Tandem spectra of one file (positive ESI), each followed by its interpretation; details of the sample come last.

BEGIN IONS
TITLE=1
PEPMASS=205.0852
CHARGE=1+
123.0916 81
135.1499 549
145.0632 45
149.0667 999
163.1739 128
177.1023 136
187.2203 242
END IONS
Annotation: Tentative composition C12H13O3+. This scan alone may not settle the call. Much of the strong signal is not assigned to this ion. It comes off at 15.0 min.

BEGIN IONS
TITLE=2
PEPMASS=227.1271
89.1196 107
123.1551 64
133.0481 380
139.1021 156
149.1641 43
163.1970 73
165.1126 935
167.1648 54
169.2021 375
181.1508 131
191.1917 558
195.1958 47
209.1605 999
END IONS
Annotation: Composition C12H19O4+; not identified further. This scan alone may not settle the call. Much of the strong signal is not assigned to this ion. It comes off at 15.4 min.

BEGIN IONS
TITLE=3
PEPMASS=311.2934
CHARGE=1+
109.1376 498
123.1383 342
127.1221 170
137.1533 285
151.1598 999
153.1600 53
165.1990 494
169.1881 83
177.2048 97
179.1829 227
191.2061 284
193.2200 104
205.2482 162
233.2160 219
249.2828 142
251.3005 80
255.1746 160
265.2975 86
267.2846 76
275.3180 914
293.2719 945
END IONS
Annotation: Tentative composition C20H39O2+. Much of the strong signal is not assigned to this ion. It comes off at 15.0 min.

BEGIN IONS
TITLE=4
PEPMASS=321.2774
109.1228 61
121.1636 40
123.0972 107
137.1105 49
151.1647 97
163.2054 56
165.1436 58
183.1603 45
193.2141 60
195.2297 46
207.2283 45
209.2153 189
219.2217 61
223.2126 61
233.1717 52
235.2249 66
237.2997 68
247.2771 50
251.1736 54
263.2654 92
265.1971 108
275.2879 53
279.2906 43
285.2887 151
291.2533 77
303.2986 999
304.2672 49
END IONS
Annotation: Composition C21H37O2+; not identified further. This scan alone may not settle the call. Much of the strong signal is not assigned to this ion. It comes off at 14.9 min.

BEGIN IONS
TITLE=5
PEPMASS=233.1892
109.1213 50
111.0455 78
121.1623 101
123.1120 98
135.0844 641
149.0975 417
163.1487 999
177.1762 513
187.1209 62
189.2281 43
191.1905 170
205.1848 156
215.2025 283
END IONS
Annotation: Composition C16H25O+; not identified further. This scan alone may not settle the call. Much of the strong signal is not assigned to this ion. It comes off at 15.0 min.

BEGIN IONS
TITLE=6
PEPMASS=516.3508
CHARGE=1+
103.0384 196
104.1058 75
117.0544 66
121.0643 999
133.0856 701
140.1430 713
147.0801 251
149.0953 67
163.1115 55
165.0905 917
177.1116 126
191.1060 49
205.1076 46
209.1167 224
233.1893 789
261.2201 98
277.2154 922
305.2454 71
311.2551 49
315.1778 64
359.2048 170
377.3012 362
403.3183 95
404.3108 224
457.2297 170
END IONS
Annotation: Candidate ion formulas, none certain: C27H50NO8+, score 0.78. Assuming C27H50NO8+: fragments: 403.3183 C26H43O3+, 359.2048 C18H31O7+, 305.2454 C20H33O2+, 277.2154 C18H29O2+, 261.2201 C18H29O+, 233.1893 C16H25O+, 209.1167 C12H17O3+, 191.1060 C12H15O2+, 165.0905 C10H13O2+, 163.1115 C11H15O+, 149.0953 C10H13O+, 147.0801 C10H11O+, 121.0643 C8H9O+, 117.0544 C5H9O3+, 103.0384 C4H7O3+. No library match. It comes off at 15.6 min.

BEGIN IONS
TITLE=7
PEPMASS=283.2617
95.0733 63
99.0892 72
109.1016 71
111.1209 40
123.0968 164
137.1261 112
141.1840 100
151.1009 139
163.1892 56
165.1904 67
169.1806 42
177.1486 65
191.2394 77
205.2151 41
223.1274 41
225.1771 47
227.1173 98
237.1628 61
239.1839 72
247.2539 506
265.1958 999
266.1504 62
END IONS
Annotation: Tentative composition C18H35O2+. Much of the strong signal is not assigned to this ion. It comes off at 15.5 min.

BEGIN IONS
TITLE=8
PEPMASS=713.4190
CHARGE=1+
123.1165 107 C9H15+
159.0647 45 C7H11O4+
166.1586 40 C11H20N+
216.1226 999 C10H18NO4+
242.1382 50 C12H20NO4+
298.2003 281 C16H28NO4+
499.2998 208 C25H43N2O8+
713.4196 345 C36H61N2O12+ (precursor)
END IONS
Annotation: Tentative composition C36H61N2O12+. It comes off at 15.2 min.

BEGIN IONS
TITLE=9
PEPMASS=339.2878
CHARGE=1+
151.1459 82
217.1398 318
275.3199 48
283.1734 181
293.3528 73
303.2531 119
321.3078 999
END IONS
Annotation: Composition C21H39O3+; not identified further. This scan alone may not settle the call. Much of the strong signal is not assigned to this ion. It comes off at 15.2 min.

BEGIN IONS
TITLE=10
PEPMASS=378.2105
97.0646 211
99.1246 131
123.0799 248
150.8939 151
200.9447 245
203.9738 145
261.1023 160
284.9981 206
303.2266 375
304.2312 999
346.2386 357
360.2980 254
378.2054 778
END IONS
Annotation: Low-mass fragments fit 123.0799 C8H11O+, 97.0646 C6H9O+. Formula: undetermined. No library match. It comes off at 15.1 min.

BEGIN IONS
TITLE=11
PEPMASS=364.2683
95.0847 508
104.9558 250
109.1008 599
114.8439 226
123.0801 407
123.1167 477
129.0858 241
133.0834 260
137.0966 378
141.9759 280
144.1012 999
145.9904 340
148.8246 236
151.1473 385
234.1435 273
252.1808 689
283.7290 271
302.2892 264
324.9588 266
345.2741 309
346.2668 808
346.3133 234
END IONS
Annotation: Low-mass fragments fit 151.1473 C11H19+, 144.1012 C7H14NO2+, 123.1167 C9H15+, 123.0801 C8H11O+, 109.1008 C8H13+, 95.0847 C7H11+. Formula: undetermined. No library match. It comes off at 15.3 min.

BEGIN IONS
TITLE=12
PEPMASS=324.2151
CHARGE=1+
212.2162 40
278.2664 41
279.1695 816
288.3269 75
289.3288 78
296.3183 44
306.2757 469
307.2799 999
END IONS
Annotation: Tentative composition C18H30NO4+. This scan alone may not settle the call. Much of the strong signal is not assigned to this ion. It comes off at 15.5 min.

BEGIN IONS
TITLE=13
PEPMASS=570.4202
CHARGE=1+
133.0854 107 C6H13O3+
184.0728 191 C9H12O4+•
227.1999 999 C14H27O2+
255.2314 110 C16H31O2+
END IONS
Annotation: Tentatively CCCCCCCCCCCC(=O)OCCOCCOCCOCCOCCOCCOCCOCCO or a related isomer (C28H56O10, [M+NH4]+). It comes off at 15.6 min.
Structure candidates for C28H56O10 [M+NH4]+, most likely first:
- CCCCCCCCCCCC(=O)OCCOCCOCCOCCOCCOCCOCCOCCO: 0.68
- something else: 0.32

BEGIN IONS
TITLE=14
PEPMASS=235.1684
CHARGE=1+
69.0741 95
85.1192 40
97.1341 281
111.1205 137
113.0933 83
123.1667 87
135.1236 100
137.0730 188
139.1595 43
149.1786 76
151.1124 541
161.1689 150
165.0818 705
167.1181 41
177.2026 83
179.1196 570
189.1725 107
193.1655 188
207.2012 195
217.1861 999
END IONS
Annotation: Composition C15H23O2+; not identified further. This scan alone may not settle the call. Much of the strong signal is not assigned to this ion. It comes off at 14.9 min.

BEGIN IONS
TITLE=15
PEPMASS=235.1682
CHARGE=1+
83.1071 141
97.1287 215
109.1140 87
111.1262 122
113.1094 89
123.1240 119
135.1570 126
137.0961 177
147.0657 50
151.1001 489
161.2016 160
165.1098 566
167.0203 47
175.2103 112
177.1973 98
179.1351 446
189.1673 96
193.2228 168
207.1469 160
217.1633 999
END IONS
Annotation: Tentative composition C15H23O2+. Much of the strong signal is not assigned to this ion. It comes off at 16.0 min.

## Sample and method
Sample origin: Homo sapiens
Acquired on: LTQ Orbitrap Velos
Run details: treatment: icMERS-CoV infection; method: lipidomics, positive mode, HSS T3 column, LTQ Orbitrap Velos; time: 24 h; extract: MPLEx chloroform phase (lipids); material: primary human microvascular endothelial cells
Project: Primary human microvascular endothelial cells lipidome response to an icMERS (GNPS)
Keywords: omics, lipidomics, MERS-CoV
